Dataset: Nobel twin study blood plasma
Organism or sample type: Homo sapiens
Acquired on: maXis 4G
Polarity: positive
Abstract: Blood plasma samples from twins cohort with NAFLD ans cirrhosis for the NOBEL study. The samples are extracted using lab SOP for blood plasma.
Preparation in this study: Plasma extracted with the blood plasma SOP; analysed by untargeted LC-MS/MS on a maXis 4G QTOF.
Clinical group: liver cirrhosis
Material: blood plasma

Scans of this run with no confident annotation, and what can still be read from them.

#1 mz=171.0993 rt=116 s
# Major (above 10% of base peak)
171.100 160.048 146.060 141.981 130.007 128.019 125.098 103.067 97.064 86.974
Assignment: Formula: undetermined. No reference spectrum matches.

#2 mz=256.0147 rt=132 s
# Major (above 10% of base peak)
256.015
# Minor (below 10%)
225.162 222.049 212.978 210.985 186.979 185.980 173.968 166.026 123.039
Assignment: Best ion formula, uncertain: C9H8Cl2N5+.

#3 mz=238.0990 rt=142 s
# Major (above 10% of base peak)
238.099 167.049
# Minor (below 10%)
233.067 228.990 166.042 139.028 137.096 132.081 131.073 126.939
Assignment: Best ion formula, uncertain: C13H17ClNO+.

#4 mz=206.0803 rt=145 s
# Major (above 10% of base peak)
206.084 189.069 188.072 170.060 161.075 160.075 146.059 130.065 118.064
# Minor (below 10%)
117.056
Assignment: Neutral losses: CH2O2 to 160.075, C2H4O2 to 146.059. Fragments with one fitting formula: 130.065 C9H8N+. Formula: undetermined. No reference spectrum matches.

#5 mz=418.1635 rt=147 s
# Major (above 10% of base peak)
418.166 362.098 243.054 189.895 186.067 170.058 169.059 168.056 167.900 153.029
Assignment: Fragments with one fitting formula: 153.029 C6H5N2O3+. Formula: undetermined. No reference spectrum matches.

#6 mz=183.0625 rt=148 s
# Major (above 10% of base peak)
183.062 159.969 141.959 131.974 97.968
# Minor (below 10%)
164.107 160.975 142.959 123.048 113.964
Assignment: Reads as inorganic or metal-containing ion. Confidence 0.80.

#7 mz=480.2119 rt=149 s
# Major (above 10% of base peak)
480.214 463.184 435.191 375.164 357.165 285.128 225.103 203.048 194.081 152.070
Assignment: Neutral losses: NH3 to 463.184. Fragments with one fitting formula: 152.070 C8H10NO2+. Formula: undetermined. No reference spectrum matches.

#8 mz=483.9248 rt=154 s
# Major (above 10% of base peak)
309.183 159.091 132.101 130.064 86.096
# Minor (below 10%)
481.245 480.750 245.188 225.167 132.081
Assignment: Fragments with one fitting formula: 159.091 C10H11N2+, 130.064 C9H8N+, 86.096 C5H12N+. Formula: undetermined. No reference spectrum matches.

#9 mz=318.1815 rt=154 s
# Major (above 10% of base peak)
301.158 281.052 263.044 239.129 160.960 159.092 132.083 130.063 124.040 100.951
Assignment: Likely formula C17H23N3O3 ([M+H]+, ion C17H24N3O3+).

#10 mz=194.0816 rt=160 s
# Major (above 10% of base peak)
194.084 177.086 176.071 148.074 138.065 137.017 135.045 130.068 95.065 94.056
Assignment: Best ion formula, uncertain: C10H12NO3+.

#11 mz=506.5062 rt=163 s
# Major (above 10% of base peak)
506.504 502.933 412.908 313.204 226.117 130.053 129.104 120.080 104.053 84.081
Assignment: Fragments with one fitting formula: 120.080 C8H10N+, 84.081 C5H10N+. Formula: undetermined. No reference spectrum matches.

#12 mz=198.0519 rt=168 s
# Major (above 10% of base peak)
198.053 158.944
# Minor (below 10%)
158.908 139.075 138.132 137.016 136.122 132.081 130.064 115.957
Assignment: Ion formula C10H9NNaO2+; adduct and structure open. This ion alone may not settle the call.

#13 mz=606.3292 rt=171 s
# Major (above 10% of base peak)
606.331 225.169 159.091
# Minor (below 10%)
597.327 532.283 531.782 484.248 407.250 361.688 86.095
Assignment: Fragments with one fitting formula: 159.091 C10H11N2+. Formula: undetermined. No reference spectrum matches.

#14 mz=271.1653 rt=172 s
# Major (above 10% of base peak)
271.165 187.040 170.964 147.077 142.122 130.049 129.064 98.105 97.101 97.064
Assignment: Likely formula C13H22N2O4 ([M+H]+, ion C13H23N2O4+). Class: Carboxylic acids and derivatives. Confidence 0.84.
Annotated peaks: 271.165: precursor; 147.077: C5H11N2O3+ (loss of C8H12O); 142.122: C8H16NO+ (loss of C5H7NO3); 130.049: C5H8NO3+ (loss of C8H15NO); 129.064: C5H9N2O2+ (loss of C8H14O2); 97.101: C7H13+ (loss of C6H10N2O4); 97.064: C6H9O+ (loss of C7H14N2O3)

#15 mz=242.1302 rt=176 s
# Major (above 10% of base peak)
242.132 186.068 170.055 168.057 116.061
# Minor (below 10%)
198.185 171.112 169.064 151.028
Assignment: Neutral losses: C4H8 to 186.068. Formula: undetermined. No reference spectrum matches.

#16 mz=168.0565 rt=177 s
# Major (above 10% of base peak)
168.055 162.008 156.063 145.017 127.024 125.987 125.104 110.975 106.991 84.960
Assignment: Best ion formula, uncertain: C9H11ClN+. A better scan would help confirm this. Much of the strong signal is not assigned to this ion.

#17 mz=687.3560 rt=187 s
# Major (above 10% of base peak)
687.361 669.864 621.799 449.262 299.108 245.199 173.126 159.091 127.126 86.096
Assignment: Fragments with one fitting formula: 159.091 C10H11N2+, 86.096 C5H12N+. Formula: undetermined. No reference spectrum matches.

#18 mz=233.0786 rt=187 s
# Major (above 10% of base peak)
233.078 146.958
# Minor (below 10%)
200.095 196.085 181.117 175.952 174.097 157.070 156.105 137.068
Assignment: Best ion formula, uncertain: C11H14NaO4+. This ion alone may not settle the call.

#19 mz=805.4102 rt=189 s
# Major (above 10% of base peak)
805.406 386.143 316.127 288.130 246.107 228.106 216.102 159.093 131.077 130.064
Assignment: Formula: undetermined. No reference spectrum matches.

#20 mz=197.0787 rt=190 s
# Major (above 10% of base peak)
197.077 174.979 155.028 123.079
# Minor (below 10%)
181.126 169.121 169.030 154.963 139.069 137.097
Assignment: Best ion formula, uncertain: C8H14NaO4+. This ion alone may not settle the call.

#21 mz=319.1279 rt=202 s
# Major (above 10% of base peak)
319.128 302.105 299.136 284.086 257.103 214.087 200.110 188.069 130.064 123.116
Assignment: Best ion formula, uncertain: C16H19N2O5+. A better scan would help confirm this.

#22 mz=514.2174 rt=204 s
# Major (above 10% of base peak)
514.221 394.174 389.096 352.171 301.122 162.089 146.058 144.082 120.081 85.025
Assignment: Best ion formula, uncertain: C26H32N3O8+. A better scan would help confirm this.

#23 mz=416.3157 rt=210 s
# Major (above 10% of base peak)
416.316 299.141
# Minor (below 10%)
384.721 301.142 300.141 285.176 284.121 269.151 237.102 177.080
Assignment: Best ion formula, uncertain: C26H42NO3+.

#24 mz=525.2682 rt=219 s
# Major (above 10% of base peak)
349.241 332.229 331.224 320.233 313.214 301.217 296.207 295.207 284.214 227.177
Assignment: Ion formula C27H41O10+; adduct and structure open. A better scan would help confirm this.

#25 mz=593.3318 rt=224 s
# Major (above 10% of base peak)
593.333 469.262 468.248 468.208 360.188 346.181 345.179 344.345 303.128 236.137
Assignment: Ion formula C33H45N4O6+; adduct and structure open. A better scan would help confirm this.

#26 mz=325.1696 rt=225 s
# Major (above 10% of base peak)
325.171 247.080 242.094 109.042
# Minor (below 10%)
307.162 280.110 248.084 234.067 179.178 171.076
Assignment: Best ion formula, uncertain: C20H22FN2O+. A better scan would help confirm this.

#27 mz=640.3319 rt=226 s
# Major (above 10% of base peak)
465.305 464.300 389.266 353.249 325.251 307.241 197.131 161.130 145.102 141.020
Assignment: Best ion formula, uncertain: C32H50NO12+. Confidence 0.59.
Annotated peaks: 464.300: C26H42NO6+ (loss of C6H8O6); 389.266: C24H37O4+; 325.251: C23H33O+; 307.241: C23H31+; 197.131: C15H17+

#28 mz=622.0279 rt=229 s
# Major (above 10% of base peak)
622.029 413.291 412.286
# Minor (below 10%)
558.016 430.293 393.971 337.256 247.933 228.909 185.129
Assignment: Formula: undetermined. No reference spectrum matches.

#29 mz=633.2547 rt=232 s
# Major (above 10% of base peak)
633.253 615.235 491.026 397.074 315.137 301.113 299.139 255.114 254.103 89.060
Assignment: Best ion formula, uncertain: C33H37N4O9+. This spectrum alone may not be enough to confirm it. Confidence 0.60.
Annotated peaks: 633.253: precursor; 301.113: C11H17N4O6+; 299.139: C17H19N2O3+

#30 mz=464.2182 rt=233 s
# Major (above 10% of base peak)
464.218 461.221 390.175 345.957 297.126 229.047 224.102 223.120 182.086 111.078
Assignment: Best ion formula, uncertain: C26H30N3O5+. A better scan would help confirm this.

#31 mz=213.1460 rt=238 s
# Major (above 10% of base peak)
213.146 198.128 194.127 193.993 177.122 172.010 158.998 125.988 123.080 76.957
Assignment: Formula: undetermined. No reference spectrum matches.

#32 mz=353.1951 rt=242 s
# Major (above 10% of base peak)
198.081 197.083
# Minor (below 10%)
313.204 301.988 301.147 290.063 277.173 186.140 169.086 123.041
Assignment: Best ion formula, uncertain: C19H29O6+. A better scan would help confirm this.

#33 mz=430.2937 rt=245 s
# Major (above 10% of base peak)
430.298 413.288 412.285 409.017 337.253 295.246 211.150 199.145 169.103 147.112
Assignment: Fragments with one fitting formula: 147.112 C6H15N2O2+. Formula: undetermined. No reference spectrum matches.

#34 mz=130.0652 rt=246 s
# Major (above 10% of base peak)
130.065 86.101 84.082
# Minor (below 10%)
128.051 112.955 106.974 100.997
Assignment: Best ion formula, uncertain: C9H8N+. A better scan would help confirm this.
